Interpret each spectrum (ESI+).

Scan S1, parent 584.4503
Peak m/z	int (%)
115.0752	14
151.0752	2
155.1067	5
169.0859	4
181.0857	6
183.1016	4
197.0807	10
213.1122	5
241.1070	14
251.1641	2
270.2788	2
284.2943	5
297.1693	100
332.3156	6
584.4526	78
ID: Ion formula probably C33H62NO7+. Retention 11.1 min.
Annotated peaks: 115.0752 C6H11O2+ | 155.1067 C9H15O2+ | 169.0859 C9H13O3+ | 181.0857 C10H13O3+ | 197.0807 C10H13O4+ | 213.1122 C11H17O4+ | 241.1070 C12H17O5+ | 284.2943 C18H38NO+ | 297.1693 C16H25O5+ | 332.3156 C19H42NO3+ | 584.4526 precursor

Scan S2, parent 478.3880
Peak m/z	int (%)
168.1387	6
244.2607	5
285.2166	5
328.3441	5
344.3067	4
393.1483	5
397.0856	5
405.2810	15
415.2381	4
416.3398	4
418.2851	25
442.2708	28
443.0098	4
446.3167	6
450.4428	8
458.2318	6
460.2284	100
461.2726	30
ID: The ion is C29H52NO4+. A better scan would help confirm this. Much of the strong signal is not assigned to this ion. Retention 11.2 min.

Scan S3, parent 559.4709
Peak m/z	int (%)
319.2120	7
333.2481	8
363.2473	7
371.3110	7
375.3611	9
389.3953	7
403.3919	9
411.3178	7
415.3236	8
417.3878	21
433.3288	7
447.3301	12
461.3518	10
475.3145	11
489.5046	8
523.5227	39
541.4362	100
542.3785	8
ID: Ion formula probably C36H63O4+. This ion alone may not settle the call. Much of the strong signal is not assigned to this ion. Retention 11.9 min.

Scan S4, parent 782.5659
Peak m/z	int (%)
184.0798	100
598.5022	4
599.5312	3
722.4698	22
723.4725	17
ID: Ion formula probably C44H81NO8P+. Retention 18.7 min.

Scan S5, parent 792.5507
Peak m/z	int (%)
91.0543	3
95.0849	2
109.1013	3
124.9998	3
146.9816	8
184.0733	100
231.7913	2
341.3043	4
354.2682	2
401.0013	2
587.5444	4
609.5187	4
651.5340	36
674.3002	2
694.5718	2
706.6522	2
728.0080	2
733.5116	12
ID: Ion formula probably C45H79NO8P+. Likely class: Glycerophospholipids. Retention 20.4 min.
Annotated peaks: 184.0733 C5H15NO4P+ | 651.5340 C43H71O4+ (C2H8NO4P lost)

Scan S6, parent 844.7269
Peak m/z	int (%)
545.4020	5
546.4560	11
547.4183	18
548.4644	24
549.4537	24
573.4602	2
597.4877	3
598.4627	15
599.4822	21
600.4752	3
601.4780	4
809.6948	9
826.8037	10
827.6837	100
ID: The ion is C53H96NO6+. The selected precursor is its M+2 isotope peak. Retention 26.2 min.

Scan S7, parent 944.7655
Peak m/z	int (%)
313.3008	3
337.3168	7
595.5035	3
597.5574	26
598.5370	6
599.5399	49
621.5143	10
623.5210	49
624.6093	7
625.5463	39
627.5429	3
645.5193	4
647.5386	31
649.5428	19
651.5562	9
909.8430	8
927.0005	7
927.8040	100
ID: Ion formula probably C61H102NO6+. Retention 26.2 min.

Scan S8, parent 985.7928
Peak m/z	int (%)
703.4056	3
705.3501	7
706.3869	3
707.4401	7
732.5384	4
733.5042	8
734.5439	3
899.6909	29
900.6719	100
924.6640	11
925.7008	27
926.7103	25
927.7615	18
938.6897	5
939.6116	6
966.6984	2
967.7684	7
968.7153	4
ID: The ion is C63H105N2O6+. This ion alone may not settle the call. Retention 26.4 min.

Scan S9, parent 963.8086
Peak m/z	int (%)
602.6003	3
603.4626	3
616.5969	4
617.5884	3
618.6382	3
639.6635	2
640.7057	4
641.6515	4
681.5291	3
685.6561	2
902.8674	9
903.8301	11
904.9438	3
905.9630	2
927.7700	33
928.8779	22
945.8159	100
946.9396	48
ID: Ion formula probably C61H107N2O6+. This ion alone may not settle the call. Much of the strong signal is not assigned to this ion. Retention 27.0 min.

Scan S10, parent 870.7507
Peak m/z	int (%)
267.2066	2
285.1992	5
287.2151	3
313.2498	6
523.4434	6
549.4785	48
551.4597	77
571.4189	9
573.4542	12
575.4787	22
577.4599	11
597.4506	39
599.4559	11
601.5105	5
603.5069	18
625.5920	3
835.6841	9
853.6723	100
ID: Ion formula probably C55H100NO6+. Much of the strong signal is not assigned to this ion. Retention 27.0 min.

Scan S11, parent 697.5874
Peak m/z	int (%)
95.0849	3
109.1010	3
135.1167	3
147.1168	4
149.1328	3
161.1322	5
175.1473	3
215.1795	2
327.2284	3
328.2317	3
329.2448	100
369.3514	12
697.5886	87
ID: Likely formula C47H78O2 ([M+Na]+, ion C47H78NaO2+). Likely class: Steroids and steroid derivatives. Retention 28.5 min.
Annotated peaks: 147.1168 C11H15+ | 161.1322 C12H17+ | 329.2448 C20H34NaO2+ | 369.3514 C27H45+ | 697.5886 precursor

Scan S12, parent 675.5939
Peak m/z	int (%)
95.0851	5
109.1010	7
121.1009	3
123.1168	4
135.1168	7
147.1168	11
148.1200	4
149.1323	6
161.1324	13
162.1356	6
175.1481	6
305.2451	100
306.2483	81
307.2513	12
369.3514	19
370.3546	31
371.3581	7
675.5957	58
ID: Tentatively the lipid CE 18:1 (C45H78O2, [M+Na]+). The selected precursor is its M+2 isotope peak. Retention 29.1 min.

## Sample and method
Organism or sample type: Homo sapiens
Preparation in this study: Modified Folch chloroform/methanol extraction of 25 µL plasma; reversed-phase CSH C18 LC with positive ESI on an LTQ Orbitrap Velos; Agilent 6560 IM-QTOF also used.
Run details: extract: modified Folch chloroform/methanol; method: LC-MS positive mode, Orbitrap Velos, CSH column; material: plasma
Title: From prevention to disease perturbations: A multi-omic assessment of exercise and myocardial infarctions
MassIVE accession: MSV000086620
